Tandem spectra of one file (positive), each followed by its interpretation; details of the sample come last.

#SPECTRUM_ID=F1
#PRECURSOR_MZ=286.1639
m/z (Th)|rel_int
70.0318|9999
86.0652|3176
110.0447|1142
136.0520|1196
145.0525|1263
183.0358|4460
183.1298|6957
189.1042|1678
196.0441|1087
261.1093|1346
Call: No confident formula. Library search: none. RT 1.5 min.

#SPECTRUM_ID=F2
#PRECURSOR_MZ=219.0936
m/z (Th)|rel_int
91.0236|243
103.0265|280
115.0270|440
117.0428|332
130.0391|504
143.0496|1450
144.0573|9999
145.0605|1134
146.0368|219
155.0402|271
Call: Likely inorganic or metal-containing ion. This scan alone may not settle the call. RT 1.8 min.

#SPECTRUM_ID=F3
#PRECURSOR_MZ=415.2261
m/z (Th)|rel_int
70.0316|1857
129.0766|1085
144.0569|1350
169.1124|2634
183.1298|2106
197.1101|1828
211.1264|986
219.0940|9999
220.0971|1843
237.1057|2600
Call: No confident formula. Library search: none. RT 1.8 min.

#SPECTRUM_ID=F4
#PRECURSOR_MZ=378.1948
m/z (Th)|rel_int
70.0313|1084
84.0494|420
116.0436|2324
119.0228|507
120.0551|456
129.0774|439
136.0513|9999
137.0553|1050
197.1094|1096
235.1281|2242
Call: Probably not a sample metabolite as such: magnesium adduct ion, MgC11H31N4O7Na+. RT 1.9 min.

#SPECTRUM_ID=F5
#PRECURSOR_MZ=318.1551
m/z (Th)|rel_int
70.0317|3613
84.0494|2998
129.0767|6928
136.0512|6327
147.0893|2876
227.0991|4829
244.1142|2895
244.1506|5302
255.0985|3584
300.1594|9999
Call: No confident formula. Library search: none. RT 2.2 min.

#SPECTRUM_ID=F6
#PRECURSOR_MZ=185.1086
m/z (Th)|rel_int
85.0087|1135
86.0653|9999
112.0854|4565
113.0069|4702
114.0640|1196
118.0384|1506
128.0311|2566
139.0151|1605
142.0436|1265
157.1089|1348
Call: No confident formula. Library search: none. RT 2.2 min.

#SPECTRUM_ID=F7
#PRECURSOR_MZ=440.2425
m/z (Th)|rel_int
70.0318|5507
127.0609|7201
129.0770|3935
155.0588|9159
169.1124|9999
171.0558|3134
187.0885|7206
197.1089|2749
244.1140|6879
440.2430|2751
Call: No confident formula. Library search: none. RT 2.3 min.

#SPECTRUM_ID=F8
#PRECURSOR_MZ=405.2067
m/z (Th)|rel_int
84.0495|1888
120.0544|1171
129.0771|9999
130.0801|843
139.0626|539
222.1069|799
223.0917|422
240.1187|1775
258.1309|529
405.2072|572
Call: Probably not a sample metabolite as such: magnesium adduct ion, MgC14H34N2O8Na+. RT 2.3 min.

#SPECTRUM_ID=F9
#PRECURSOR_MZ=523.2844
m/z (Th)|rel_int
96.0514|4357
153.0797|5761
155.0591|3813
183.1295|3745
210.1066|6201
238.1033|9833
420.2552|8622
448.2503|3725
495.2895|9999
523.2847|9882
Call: Neutral losses: CO to 495.2895, C2H5NO2 to 448.2503. No confident formula. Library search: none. RT 2.3 min.

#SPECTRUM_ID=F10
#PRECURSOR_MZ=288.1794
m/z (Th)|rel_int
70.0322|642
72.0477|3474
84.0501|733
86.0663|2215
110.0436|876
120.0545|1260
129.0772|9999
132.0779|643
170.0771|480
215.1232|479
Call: Probably not a sample metabolite as such: magnesium adduct ion, MgC13H28O5+. RT 2.4 min.

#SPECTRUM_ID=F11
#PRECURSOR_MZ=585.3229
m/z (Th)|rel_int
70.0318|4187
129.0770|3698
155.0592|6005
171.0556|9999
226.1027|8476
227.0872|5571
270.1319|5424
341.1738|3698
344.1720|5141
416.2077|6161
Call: No confident formula. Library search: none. RT 2.6 min.

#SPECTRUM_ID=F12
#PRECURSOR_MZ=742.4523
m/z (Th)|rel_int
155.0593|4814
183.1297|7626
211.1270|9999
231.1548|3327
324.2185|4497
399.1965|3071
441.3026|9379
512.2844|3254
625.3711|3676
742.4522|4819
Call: Best ion formula, uncertain: C38H60N7O8+. The call may need more than this one scan. RT 3.5 min.
Peak formulas, by exact mass: m/z 324.2185 C19H26N5+ | m/z 399.1965 C27H27O3+ | m/z 625.3711 C33H49N6O6+ | m/z 742.4522 precursor
Structure candidates for C38H59N7O8 [M+H]+, most likely first: 0.13 CCC(C)C(NC(=O)C(NC(=O)C1CCCN1C(=O)C(Cc1ccccc1)NC(=O)C1CCCN1C(=O)CN)C(C)CC)C(=O)NC(C(=O)O)C(C)C | 0.07 CCC(C)C(NC(=O)C1CCCN1C(=O)C(Cc1ccccc1)NC(=O)C1CCCN1C(=O)CN)C(=O)NC(CC(C)C)C(=O)NC(C(=O)O)C(C)C | 0.80 something else

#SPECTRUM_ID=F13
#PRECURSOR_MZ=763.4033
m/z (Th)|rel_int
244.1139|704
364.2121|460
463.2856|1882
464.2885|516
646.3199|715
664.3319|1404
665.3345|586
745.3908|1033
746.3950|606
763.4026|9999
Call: Neutral losses: H2O to 745.3908. No confident formula. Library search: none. RT 4.0 min.

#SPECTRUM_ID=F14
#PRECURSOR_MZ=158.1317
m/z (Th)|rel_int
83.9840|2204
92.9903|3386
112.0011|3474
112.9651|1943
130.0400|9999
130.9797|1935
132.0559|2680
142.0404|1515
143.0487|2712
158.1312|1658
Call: No confident formula. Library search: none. RT 4.0 min.

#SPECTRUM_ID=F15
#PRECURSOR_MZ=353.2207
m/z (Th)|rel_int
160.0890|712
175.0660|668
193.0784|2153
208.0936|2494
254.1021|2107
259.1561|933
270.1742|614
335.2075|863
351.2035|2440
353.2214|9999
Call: No confident formula. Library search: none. RT 4.1 min.

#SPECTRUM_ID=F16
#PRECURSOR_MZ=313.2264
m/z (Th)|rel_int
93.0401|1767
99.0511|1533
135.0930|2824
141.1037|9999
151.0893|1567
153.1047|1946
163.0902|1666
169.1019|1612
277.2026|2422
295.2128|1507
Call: No confident formula. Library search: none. RT 4.1 min.

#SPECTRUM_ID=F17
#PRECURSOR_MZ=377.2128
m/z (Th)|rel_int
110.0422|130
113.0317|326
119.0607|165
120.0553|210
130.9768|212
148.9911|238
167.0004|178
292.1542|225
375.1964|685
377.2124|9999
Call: Small ions: 120.0553 C6H6N3+, 119.0607 C7H7N2+. No confident formula. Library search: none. RT 4.3 min.

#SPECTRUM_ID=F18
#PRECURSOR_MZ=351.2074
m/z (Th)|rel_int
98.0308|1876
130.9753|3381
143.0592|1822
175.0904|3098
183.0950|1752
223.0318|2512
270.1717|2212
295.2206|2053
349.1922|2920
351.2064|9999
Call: Best ion formula, uncertain: C22H27N2O2+. Some main peaks are unassigned, so the spectrum may be mixed. RT 4.3 min.

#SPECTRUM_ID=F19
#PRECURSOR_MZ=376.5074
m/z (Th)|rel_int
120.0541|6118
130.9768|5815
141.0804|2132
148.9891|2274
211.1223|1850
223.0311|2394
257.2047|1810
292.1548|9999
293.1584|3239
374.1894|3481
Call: Likely inorganic or metal-containing ion. This scan alone may not settle the call. RT 4.3 min.

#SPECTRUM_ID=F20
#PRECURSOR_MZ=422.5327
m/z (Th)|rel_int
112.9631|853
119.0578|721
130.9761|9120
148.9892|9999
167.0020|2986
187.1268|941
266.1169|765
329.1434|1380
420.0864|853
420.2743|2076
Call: Likely inorganic or metal-containing ion. RT 4.4 min.

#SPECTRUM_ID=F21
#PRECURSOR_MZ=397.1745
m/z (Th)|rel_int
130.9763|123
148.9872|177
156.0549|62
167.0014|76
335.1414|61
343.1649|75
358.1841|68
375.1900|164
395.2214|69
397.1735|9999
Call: Best ion formula, uncertain: C20H26N2NaO5+. This scan alone may not settle the call. RT 4.6 min.

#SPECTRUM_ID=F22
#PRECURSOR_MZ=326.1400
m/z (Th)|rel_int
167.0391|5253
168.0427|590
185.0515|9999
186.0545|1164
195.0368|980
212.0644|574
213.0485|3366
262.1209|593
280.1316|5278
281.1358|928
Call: Best ion formula, uncertain: C19H20NO4+. Some main peaks are unassigned, so the spectrum may be mixed. RT 4.6 min.

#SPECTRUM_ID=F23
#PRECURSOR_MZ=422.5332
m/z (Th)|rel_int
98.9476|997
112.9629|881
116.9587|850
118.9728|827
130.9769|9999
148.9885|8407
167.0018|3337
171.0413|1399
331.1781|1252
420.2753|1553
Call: Likely inorganic or metal-containing ion. RT 4.9 min.

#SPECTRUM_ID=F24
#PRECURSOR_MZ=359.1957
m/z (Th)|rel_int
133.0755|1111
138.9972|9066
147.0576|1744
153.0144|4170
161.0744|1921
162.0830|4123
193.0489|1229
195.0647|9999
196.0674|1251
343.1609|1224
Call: Small ions: 133.0755 C8H9N2+. No confident formula. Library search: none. RT 5.6 min.

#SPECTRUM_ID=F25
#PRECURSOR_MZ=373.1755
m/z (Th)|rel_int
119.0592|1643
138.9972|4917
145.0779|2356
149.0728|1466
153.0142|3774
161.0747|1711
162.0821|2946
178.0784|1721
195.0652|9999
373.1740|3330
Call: Best ion formula, uncertain: C20H25N2O5+. This ion alone may not settle the call. RT 5.7 min.

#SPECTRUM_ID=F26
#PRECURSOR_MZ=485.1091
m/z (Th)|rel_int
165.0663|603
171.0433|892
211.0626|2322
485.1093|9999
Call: Likely siloxane background ion. This scan alone may not settle the call. RT 5.8 min.

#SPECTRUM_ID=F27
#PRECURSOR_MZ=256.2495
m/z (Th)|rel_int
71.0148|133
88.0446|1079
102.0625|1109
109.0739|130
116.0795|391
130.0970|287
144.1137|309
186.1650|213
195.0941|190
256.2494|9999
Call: No confident formula. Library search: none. RT 5.9 min.

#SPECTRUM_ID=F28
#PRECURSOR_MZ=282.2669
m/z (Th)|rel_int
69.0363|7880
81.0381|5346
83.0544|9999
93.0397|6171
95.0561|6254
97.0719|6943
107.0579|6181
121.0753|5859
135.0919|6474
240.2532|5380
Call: No confident formula. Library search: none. RT 6.0 min.

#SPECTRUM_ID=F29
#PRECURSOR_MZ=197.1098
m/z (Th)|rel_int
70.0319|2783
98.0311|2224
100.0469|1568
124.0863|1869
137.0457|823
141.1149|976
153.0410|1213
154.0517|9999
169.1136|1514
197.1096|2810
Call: Neutral losses: CO to 169.1136. No confident formula. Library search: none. RT 6.1 min.

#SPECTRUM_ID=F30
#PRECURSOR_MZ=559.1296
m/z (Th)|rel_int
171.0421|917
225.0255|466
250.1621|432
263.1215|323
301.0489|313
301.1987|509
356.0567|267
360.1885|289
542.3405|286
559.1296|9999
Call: Best ion formula, uncertain: C26H25ClN6NaO3S+. This scan alone may not settle the call. RT 6.2 min.
Peak formulas, by exact mass: m/z 263.1215 C14H19N2OS+ | m/z 559.1296 precursor
Structure candidates for C26H25ClN6O3S [M+Na]+, most likely first: 0.08 N#CCCN(C1CCCC1)S(=O)(=O)c1ccc(Nc2ncc3c(n2)-c2ccc(Cl)cc2NC(=O)C3)cc1 | 0.03 [C-]#[N+]CCN(C1CCCC1)S(=O)(=O)c1ccc(Nc2ncc3c(n2)-c2ccc(Cl)cc2NC(=O)C3)cc1 | 0.89 something else

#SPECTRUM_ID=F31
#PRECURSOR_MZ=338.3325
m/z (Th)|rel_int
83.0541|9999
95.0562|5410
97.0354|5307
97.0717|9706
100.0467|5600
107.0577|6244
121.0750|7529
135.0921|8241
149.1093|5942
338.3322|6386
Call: Small ions: 135.0921 C8H11N2+. No confident formula. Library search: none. RT 6.8 min.

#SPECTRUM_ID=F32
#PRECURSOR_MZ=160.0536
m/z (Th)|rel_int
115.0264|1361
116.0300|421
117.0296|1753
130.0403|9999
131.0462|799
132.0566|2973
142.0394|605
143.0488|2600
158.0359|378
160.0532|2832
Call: No confident formula. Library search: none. RT 6.8 min.

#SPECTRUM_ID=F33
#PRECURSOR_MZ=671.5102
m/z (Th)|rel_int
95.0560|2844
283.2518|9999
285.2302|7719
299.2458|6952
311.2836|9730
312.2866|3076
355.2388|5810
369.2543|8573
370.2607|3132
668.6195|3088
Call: No confident formula. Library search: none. RT 7.0 min.

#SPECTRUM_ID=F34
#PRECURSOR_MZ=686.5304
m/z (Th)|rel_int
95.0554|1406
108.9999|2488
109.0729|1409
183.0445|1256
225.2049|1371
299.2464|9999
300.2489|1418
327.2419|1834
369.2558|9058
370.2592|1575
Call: No confident formula. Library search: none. RT 7.2 min.

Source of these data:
Species named by the depositors: Skin microbe isolates
Instrument: impact HD
Preparation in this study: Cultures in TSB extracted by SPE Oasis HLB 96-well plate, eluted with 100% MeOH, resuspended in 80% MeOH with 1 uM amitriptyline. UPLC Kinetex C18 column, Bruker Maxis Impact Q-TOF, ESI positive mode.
Material: culture extract of skin isolate
Extract: SPE HLB, 100% MeOH elution
Setting: human skin isolate
Medium: TSB
Title: Human Skin Microbiome Isolates
MassIVE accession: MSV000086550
